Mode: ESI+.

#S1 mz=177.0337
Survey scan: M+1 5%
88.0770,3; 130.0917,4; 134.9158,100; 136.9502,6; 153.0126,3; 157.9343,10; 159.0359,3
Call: Reads as inorganic or metal-containing ion. This scan alone may not settle the call. Estimated probability 0.78. It comes off at 166 s. CE 35.

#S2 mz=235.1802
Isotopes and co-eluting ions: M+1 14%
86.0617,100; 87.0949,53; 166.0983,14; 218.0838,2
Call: Tentative composition C14H23N2O+. This scan alone may not settle the call. Much of the strong signal is not assigned to this ion. It comes off at 166 s. CE 35.

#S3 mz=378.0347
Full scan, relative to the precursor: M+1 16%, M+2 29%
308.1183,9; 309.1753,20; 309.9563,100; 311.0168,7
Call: Reads as inorganic or metal-containing ion. This scan alone may not settle the call. Estimated probability 0.78. It comes off at 167 s. CE 35.

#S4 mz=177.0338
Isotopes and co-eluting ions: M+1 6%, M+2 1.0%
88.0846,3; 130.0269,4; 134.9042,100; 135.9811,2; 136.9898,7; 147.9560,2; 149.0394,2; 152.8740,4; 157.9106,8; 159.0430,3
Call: Reads as inorganic or metal-containing ion. This scan alone may not settle the call. Estimated probability 0.78. It comes off at 167 s. CE 35.

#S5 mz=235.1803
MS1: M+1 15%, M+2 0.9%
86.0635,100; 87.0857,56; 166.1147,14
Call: Tentative composition C14H23N2O+. This scan alone may not settle the call. Much of the strong signal is not assigned to this ion. It comes off at 168 s. CE 35.

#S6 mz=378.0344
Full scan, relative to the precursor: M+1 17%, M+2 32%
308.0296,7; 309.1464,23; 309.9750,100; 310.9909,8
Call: Reads as inorganic or metal-containing ion. This scan alone may not settle the call. Estimated probability 0.78. It comes off at 169 s. CE 35.

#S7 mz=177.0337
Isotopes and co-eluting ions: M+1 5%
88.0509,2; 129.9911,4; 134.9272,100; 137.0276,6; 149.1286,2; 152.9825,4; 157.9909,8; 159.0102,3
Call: Reads as inorganic or metal-containing ion. This scan alone may not settle the call. Estimated probability 0.78. It comes off at 170 s. CE 35.

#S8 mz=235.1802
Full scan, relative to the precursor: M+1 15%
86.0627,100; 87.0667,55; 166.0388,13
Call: Tentative composition C14H23N2O+. This scan alone may not settle the call. Much of the strong signal is not assigned to this ion. It comes off at 170 s. CE 35.

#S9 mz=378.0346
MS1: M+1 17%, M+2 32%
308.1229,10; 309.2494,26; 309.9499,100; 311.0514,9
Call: Reads as inorganic or metal-containing ion. Estimated probability 0.80. It comes off at 171 s. CE 35.

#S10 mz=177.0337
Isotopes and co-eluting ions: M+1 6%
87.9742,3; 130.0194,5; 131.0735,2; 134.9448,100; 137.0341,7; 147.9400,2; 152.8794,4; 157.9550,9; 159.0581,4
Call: Reads as inorganic or metal-containing ion. This scan alone may not settle the call. Estimated probability 0.78. It comes off at 172 s. CE 35.

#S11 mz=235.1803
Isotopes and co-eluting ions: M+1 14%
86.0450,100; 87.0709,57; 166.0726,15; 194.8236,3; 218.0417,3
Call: Tentative composition C14H23N2O+. This scan alone may not settle the call. Much of the strong signal is not assigned to this ion. It comes off at 172 s. CE 35.

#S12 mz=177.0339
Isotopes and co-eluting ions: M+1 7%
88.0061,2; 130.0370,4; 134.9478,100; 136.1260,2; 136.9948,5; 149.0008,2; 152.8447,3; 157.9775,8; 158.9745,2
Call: Reads as inorganic or metal-containing ion. This scan alone may not settle the call. Estimated probability 0.78. It comes off at 174 s. CE 35.

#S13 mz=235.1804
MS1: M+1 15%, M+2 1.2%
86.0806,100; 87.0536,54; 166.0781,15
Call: Tentative composition C14H23N2O+. This scan alone may not settle the call. Much of the strong signal is not assigned to this ion. It comes off at 174 s. CE 35.

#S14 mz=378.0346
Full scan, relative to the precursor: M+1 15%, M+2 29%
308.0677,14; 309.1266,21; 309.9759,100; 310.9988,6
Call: Reads as inorganic or metal-containing ion. This scan alone may not settle the call. Estimated probability 0.78. It comes off at 175 s. CE 35.

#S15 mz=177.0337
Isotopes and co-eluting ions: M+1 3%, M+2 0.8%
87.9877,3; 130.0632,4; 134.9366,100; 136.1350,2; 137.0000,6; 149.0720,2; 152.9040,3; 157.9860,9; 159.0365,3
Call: Reads as inorganic or metal-containing ion. Estimated probability 0.80. It comes off at 175 s. CE 35.

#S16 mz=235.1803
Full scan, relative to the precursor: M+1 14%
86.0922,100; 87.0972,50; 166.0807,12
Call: Tentative composition C14H23N2O+. Much of the strong signal is not assigned to this ion. It comes off at 176 s. CE 35.

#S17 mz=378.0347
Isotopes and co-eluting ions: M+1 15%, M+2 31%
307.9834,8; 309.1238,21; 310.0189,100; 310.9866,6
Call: Reads as inorganic or metal-containing ion. This scan alone may not settle the call. Estimated probability 0.78. It comes off at 177 s. CE 35.

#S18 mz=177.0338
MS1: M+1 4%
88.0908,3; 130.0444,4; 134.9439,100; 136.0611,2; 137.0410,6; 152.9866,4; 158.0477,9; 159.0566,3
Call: Reads as inorganic or metal-containing ion. This scan alone may not settle the call. Estimated probability 0.78. It comes off at 178 s. CE 35.

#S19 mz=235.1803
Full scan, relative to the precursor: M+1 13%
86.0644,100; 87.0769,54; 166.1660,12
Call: Tentative composition C14H23N2O+. This scan alone may not settle the call. Much of the strong signal is not assigned to this ion. It comes off at 178 s. CE 35.

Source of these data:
Listed for the study as a whole: Jatropha curcas, blank sample
MS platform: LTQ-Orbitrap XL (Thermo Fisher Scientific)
Run details: organism: Jatropha curcas; isolate: KDRI2022_SE15_JC0003; dev stage: stage 3; tissue: fruit
Data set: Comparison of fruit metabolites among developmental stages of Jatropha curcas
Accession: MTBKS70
